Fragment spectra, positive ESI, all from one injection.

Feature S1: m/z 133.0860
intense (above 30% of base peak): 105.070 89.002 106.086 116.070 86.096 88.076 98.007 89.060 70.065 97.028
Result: Small ions: 89.060 C4H9O2+, 88.076 C4H10NO+, 70.065 C4H8N+. Commonly read as 89.060 (polyethylene glycol unit), 70.065 (proline immonium), though other structures fit. Eluted at 0.9 min.

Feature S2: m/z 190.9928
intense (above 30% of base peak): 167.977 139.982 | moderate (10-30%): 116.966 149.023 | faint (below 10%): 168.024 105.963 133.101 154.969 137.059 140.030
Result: Reads as inorganic or metal-containing ion. (p = 0.80). Eluted at 0.8 min.

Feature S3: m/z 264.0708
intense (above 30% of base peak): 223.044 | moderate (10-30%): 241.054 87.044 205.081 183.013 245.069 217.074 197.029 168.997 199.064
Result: Tentative composition C9H14NO8+. This scan alone may not settle the call. (p = 0.89). Eluted at 0.9 min.

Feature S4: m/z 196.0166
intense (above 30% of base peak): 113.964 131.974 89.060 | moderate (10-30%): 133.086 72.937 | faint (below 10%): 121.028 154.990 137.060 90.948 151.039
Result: Reads as iron adduct ion (FeC6H10N3O+). (p = 0.73). Eluted at 0.9 min.

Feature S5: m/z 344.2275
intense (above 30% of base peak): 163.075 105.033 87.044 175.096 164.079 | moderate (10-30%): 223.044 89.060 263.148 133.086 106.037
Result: Assigned ions: 175.096 C8H15O4+, 163.075 C10H11O2+, 105.033 C7H5O+, 87.044 C4H7O2+. [M+NH4]+ of C14H30O8, probably heptaethylene glycol, OCCOCCOCCOCCOCCOCCOCCO. (p = 0.71). Eluted at 0.9 min.
Possible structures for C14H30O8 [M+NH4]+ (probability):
  heptaethylene glycol, OCCOCCOCCOCCOCCOCCOCCO 0.71
  other 0.29

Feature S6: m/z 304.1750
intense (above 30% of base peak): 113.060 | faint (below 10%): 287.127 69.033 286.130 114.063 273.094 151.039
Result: [M+NH4]+ of C14H22O6, probably C=C(C)C(=O)OCCOCCOCCOC(=O)C(=C)C. Class: Carboxylic acids and derivatives. (p = 0.74). Eluted at 0.8 min.
Possible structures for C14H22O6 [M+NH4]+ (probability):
  C=C(C)C(=O)OCCOCCOCCOC(=O)C(=C)C 0.74
  other 0.26

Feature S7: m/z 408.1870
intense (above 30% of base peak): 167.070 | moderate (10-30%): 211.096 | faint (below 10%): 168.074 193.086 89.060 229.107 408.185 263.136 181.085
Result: Main product ions: 211.096 C11H15O4+, 167.070 C9H11O3+. Tentatively COc1cc(CC(O)CO)cc(OC)c1OC1OC(CO)C(O)C(O)C1O or a related isomer (C17H26O10, [M+NH4]+). (p = 0.52). Eluted at 0.7 min.
Possible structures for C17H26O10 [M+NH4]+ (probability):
  COc1cc(CC(O)CO)cc(OC)c1OC1OC(CO)C(O)C(O)C1O 0.52
  Todatriol glucoside, COc1cc(CC(O)COC2OC(CO)C(O)C(O)C2O)cc(O)c1OC 0.10
  COc1cc(CC(O)COC2OC(CO)C(O)C(O)C2O)cc(OC)c1O 0.06
  other 0.32

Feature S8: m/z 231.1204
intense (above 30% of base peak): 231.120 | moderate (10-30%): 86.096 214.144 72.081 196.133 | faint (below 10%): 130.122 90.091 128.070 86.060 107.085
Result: Small ions: 107.085 C8H11+, 90.091 C4H12NO+, 86.096 C5H12N+, 86.060 C4H8NO+, 72.081 C4H10N+. Commonly read as 86.096 (leucine or isoleucine immonium), though other structures fit. Eluted at 0.8 min.

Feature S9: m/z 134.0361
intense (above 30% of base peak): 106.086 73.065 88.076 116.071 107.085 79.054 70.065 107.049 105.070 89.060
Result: Small ions: 73.065 C4H9O+, 70.065 C4H8N+. Commonly read as 70.065 (proline immonium), though other structures fit. Eluted at 0.8 min.

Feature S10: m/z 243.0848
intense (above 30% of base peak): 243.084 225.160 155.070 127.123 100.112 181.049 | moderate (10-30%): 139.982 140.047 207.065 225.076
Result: Mass differences fit 2 H2O to 207.065. Small ions: 155.070 C8H11O3+. Eluted at 0.9 min.

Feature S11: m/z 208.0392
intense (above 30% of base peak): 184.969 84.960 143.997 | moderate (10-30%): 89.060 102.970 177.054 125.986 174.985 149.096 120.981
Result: Small ions: 89.060 C4H9O2+. Commonly read as 89.060 (polyethylene glycol unit), though other structures fit. Eluted at 0.9 min.

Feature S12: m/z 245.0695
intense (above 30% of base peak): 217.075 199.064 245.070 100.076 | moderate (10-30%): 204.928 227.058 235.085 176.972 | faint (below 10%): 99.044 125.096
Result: Reads as metal adduct ion. This scan alone may not settle the call. (p = 0.83). Eluted at 0.9 min.

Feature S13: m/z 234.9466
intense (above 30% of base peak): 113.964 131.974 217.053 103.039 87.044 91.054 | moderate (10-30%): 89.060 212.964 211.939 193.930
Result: Reads as iron adduct ion (FeC4H7N2O4S+). (p = 0.63). Eluted at 0.8 min.

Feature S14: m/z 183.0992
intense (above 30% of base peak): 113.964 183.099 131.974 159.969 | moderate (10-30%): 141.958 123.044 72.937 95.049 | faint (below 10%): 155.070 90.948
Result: Tentative composition C6H11N6O+. This scan alone may not settle the call. Some main peaks are unassigned, so the spectrum may be mixed. Eluted at 0.8 min.

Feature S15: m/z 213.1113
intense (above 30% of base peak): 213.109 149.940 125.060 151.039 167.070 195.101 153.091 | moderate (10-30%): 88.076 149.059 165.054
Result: Mass differences fit H2O to 195.101, C2H6O to 167.070, C2H4O2 to 153.091. Small ions: 125.060 C7H9O2+, 88.076 C4H10NO+. Eluted at 0.9 min.

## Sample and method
Source given for the study: built environment
Acquired on: Q Exactive
Preparation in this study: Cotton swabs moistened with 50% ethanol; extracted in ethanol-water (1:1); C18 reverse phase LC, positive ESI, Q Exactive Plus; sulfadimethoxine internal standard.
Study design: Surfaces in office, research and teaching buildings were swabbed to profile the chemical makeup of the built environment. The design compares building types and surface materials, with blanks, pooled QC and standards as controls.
This injection: setting: research building; extract: 50% ethanol; method: C18 positive ESI Q Exactive Plus; surface location: floor_lab; material: cloth surface swab
Study: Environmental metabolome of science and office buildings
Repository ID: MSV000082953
